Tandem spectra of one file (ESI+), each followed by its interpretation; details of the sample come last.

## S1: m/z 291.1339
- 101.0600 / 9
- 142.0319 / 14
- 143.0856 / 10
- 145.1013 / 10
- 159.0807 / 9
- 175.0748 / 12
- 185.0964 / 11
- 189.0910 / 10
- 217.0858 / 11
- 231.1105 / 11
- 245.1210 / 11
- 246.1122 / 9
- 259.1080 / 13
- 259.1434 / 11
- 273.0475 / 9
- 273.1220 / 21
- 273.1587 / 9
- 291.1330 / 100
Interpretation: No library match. No formula scored well. Neutral losses: CH4O to 259.1080, CH3NO to 246.1122. Low-mass fragments fit 159.0807 C11H11O+, 145.1013 C11H13+, 143.0856 C11H11+, 101.0600 C5H9O2+. RT = 168 s

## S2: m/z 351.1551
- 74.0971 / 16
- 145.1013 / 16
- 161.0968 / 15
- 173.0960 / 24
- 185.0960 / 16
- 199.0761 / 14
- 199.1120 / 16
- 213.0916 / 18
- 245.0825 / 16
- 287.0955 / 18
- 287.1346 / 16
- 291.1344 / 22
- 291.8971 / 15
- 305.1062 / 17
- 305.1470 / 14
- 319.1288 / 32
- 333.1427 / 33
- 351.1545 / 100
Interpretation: Ion formula probably C17H23N2O6+. (p = 0.75). RT = 170 s.
Annotated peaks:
- 74.0971: C4H12N+
- 145.1013: C11H13+
- 161.0968: C11H13O+
- 173.0960: C12H13O+
- 185.0960: C13H13O+
- 199.0761: C13H11O2+
- 199.1120: C14H15O+
- 213.0916: C14H13O2+
- 245.0825: C14H13O4+
- 291.1344: C15H19N2O4+ (loss of C2H4O2)
- 351.1545: C17H23N2O6+ (precursor)

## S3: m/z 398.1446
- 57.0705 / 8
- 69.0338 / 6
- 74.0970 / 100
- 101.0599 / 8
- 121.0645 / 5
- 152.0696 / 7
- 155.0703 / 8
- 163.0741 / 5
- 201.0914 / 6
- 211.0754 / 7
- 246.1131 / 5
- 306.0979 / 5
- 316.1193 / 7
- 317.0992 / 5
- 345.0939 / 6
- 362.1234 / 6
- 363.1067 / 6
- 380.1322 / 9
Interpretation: Ion formula probably C18H24NO9+. Another ion of the same compound would help confirm this. (p = 0.80). RT = 170 s.
Annotated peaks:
- 57.0705: C4H9+
- 69.0338: C4H5O+
- 101.0599: C5H9O2+
- 121.0645: C8H9O+
- 155.0703: C8H11O3+
- 201.0914: C13H13O2+
- 211.0754: C14H11O2+
- 246.1131: C14H16NO3+
- 306.0979: C15H16NO6+ (loss of C3H8O3)
- 316.1193: C17H18NO5+ (loss of CH6O4)

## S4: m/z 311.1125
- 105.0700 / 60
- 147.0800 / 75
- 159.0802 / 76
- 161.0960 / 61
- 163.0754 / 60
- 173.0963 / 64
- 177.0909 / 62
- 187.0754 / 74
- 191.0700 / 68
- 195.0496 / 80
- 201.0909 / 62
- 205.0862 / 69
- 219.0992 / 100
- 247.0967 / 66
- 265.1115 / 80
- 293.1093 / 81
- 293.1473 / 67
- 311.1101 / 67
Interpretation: Ion formula probably C15H19O7+. (p = 0.86). RT = 171 s.
Annotated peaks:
- 105.0700: C8H9+
- 147.0800: C10H11O+
- 159.0802: C11H11O+
- 161.0960: C11H13O+
- 163.0754: C10H11O2+
- 173.0963: C12H13O+
- 177.0909: C11H13O2+
- 187.0754: C12H11O2+
- 191.0700: C11H11O3+
- 195.0496: C6H11O7+
- 201.0909: C13H13O2+
- 205.0862: C12H13O3+
- 247.0967: C14H15O4+ (loss of CH2O2 + H2O)
- 311.1101: C15H19O7+ (precursor)
Possible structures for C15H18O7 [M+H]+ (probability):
- CC1CC2OC3C(=O)OC4CC13C2(O)C1(C)COC(=O)C41O, p=0.10
- Jiadifenolide, CC1CCC23OC(=O)C4(O)OC(CC142)C1(O)C(=O)OCC13C, p=0.03
- something else, p=0.87

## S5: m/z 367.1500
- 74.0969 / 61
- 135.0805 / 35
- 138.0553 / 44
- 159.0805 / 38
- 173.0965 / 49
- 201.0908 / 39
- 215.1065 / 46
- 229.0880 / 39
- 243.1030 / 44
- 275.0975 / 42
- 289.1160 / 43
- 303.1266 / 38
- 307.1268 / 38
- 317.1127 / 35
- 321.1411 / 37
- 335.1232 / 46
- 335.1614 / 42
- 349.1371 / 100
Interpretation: Ion formula probably C17H23N2O7+. Another ion of the same compound would help confirm this. (p = 0.54). RT = 172 s.
Annotated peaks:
- 74.0969: C4H12N+
- 135.0805: C9H11O+
- 138.0553: C7H8NO2+
- 159.0805: C11H11O+
- 173.0965: C12H13O+
- 201.0908: C13H13O2+
- 215.1065: C14H15O2+
- 243.1030: C15H15O3+
- 289.1160: C12H19NO7+•

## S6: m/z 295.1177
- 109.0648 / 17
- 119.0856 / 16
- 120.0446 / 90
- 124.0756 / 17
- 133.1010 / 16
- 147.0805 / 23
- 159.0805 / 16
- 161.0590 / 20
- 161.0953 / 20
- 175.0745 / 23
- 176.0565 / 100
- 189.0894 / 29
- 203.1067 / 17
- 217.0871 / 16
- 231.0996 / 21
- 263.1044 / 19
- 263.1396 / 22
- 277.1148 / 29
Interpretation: Composition C15H19O6+; not identified further. A better scan would help confirm this. RT = 173 s

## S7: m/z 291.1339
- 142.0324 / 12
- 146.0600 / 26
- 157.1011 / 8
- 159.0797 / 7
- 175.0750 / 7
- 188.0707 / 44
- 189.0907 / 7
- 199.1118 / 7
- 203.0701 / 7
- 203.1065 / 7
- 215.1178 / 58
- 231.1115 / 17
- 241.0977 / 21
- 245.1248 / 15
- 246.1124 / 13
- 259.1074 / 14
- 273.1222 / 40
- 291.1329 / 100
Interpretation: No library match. No formula scored well. Neutral losses: CH4O to 259.1074, CH3NO to 246.1124. Low-mass fragments fit 146.0600 C9H8NO+. RT = 174 s

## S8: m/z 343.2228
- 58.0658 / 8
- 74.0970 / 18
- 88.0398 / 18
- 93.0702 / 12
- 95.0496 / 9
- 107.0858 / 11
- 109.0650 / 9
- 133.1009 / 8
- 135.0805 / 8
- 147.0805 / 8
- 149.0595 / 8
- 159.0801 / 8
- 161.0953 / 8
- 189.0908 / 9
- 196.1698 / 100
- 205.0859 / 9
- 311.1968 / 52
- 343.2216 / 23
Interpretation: Ion formula probably C17H31N2O5+. This spectrum alone may not be enough to confirm it. (p = 0.63). RT = 177 s.
Annotated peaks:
- 58.0658: C3H8N+
- 74.0970: C4H12N+
- 88.0398: C3H6NO2+
- 93.0702: C7H9+
- 95.0496: C6H7O+
- 107.0858: C8H11+
- 109.0650: C7H9O+
- 133.1009: C10H13+
- 135.0805: C9H11O+
- 147.0805: C10H11O+
- 149.0595: C9H9O2+
- 159.0801: C11H11O+
- 196.1698: C12H22NO+
- 311.1968: C16H27N2O4+ (loss of CH4O)
- 343.2216: C17H31N2O5+ (precursor)

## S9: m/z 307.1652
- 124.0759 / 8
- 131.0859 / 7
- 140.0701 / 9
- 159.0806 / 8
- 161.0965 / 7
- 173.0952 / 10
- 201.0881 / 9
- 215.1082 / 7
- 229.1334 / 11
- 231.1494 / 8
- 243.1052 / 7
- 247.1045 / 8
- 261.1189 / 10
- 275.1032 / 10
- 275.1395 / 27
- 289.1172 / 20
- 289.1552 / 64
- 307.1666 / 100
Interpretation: Ion C16H23N2O4+, likely [M+H]+ of C16H22N2O4; structure open. (p = 0.71). RT = 178 s.
Annotated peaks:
- 124.0759: C7H10NO+
- 131.0859: C10H11+
- 140.0701: C7H10NO2+
- 159.0806: C11H11O+
- 161.0965: C11H13O+
- 201.0881: C8H13N2O4+
- 215.1082: C14H15O2+ (loss of C2H8N2O2)
- 229.1334: C14H17N2O+ (loss of C2H6O3)
- 231.1494: C14H19N2O+ (loss of C2H4O3)
- 275.1395: C15H19N2O3+ (loss of CH4O)
- 289.1552: C16H21N2O3+ (loss of H2O)
- 307.1666: C16H23N2O4+ (precursor)

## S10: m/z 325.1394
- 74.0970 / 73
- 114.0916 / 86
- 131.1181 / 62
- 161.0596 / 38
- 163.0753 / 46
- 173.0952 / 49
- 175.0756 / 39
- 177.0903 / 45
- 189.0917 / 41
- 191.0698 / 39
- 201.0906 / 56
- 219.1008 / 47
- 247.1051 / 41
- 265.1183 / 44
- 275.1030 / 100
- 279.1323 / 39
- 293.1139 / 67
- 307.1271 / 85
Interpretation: Ion formula probably C15H21N2O6+. A better scan would help confirm this. (p = 0.86). RT = 179 s.
Annotated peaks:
- 74.0970: C4H12N+
- 114.0916: C6H12NO+
- 131.1181: C6H15N2O+
- 161.0596: C10H9O2+
- 163.0753: C10H11O2+
- 175.0756: C11H11O2+
- 189.0917: C12H13O2+
- 265.1183: C13H17N2O4+ (loss of C2H4O2)
- 275.1030: C14H15N2O4+ (loss of CH6O2)
- 293.1139: C14H17N2O5+ (loss of CH4O)

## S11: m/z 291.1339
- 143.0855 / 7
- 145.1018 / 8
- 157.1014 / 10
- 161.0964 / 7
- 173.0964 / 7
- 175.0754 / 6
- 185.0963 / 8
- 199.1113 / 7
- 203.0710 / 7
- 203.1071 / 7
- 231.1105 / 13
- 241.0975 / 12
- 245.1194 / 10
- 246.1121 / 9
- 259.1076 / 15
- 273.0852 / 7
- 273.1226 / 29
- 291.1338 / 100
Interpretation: Composition C15H19N2O4+; not identified further. (p = 1.00). RT = 179 s.
Annotated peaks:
- 143.0855: C11H11+
- 145.1018: C11H13+
- 157.1014: C12H13+
- 161.0964: C11H13O+
- 173.0964: C12H13O+
- 175.0754: C11H11O2+
- 185.0963: C13H13O+
- 203.0710: C12H11O3+ (loss of C3H8N2O)
- 203.1071: C13H15O2+ (loss of C2H4N2O2)
- 241.0975: C14H13N2O2+ (loss of CH6O2)
- 259.1076: C14H15N2O3+ (loss of CH4O)
- 291.1338: C15H19N2O4+ (precursor)

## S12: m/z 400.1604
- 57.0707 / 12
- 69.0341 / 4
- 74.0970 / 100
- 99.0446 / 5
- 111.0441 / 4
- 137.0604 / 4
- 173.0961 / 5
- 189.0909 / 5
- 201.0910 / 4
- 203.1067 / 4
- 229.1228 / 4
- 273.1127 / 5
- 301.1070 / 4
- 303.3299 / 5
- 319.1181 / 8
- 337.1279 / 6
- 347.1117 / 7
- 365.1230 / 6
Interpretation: Ion formula probably C18H26NO9+. (p = 0.73). RT = 180 s.
Annotated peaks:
- 57.0707: C4H9+
- 69.0341: C4H5O+
- 74.0970: C4H12N+
- 99.0446: C5H7O2+
- 137.0604: C8H9O2+
- 173.0961: C12H13O+
- 189.0909: C12H13O2+
- 201.0910: C13H13O2+
- 273.1127: C16H17O4+
- 301.1070: C17H17O5+ (loss of CH9NO4)
- 319.1181: C17H19O6+ (loss of CH7NO3)

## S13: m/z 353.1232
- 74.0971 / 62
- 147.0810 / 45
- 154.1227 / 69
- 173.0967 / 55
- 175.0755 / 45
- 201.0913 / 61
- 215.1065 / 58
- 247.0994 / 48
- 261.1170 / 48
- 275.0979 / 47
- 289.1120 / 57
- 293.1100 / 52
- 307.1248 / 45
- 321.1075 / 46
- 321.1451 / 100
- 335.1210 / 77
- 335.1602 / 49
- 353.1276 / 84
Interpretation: Ion C17H21O8+, likely [M+H]+ of C17H20O8; structure open. (p = 0.82). RT = 180 s.
Annotated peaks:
- 147.0810: C10H11O+
- 173.0967: C12H13O+
- 175.0755: C11H11O2+
- 201.0913: C13H13O2+
- 215.1065: C14H15O2+
- 353.1276: C17H21O8+ (precursor)

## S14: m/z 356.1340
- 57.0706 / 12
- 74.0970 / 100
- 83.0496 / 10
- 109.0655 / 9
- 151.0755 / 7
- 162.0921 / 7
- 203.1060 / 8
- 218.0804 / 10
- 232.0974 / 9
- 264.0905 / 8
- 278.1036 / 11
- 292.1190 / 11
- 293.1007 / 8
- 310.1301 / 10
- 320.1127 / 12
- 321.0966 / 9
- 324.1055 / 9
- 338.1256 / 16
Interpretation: Ion C16H22NO8+, likely [M+H]+ of C16H21NO8; structure open. (p = 0.82). RT = 181 s.
Annotated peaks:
- 57.0706: C4H9+
- 74.0970: C4H12N+
- 83.0496: C5H7O+
- 109.0655: C7H9O+
- 151.0755: C9H11O2+
- 162.0921: C10H12NO+
- 232.0974: C13H14NO3+
- 278.1036: C14H16NO5+ (loss of C2H6O3)
- 292.1190: C15H18NO5+ (loss of CH2O2 + H2O)
- 310.1301: C15H20NO6+ (loss of CH2O2)

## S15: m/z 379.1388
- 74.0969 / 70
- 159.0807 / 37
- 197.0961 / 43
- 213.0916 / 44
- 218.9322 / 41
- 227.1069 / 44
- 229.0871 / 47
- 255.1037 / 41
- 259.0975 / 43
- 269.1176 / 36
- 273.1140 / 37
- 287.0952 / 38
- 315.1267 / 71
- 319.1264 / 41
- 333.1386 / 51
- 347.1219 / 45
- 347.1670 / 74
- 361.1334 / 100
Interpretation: Ion C19H23O8+, likely [M+H]+ of C19H22O8; structure open. (p = 0.80). RT = 181 s.
Annotated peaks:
- 159.0807: C11H11O+
- 197.0961: C14H13O+
- 213.0916: C14H13O2+
- 227.1069: C15H15O2+
- 229.0871: C14H13O3+
- 259.0975: C15H15O4+
- 269.1176: C17H17O3+

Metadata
Source given for the study: environmental samples
Instrument: Q Exactive HF
Preparation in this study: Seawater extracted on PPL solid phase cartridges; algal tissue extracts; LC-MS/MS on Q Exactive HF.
Sample: material: seawater dissolved organic matter; setting: kelp forest site 2; extract: PPL solid phase extraction; water position: Mid_water
Study: Non-targeted Metabolomics from Kelp Forest Dissolved Organic Matter
Accession: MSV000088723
